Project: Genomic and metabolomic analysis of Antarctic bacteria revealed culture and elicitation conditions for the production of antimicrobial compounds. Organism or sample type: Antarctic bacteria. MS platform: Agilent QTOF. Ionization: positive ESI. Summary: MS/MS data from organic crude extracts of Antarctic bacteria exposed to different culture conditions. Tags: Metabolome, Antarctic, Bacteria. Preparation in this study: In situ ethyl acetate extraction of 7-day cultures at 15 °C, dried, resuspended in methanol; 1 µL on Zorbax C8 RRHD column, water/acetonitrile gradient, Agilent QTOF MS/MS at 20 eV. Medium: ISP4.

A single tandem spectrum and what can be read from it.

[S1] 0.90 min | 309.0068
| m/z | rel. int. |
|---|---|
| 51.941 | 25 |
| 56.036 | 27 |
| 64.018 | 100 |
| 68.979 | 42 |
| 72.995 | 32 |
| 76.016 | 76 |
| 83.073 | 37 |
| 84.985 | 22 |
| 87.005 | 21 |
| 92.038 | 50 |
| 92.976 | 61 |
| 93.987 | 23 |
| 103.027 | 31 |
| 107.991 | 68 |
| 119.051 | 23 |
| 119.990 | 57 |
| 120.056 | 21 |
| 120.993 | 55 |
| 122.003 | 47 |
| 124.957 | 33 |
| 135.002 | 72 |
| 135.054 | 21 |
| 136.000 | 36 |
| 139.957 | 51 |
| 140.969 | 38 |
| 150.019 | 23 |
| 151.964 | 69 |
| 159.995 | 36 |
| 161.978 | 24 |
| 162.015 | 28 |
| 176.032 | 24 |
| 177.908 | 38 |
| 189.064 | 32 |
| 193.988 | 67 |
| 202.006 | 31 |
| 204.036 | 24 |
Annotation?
Low-mass fragments fit 64.018 C4H2N+.
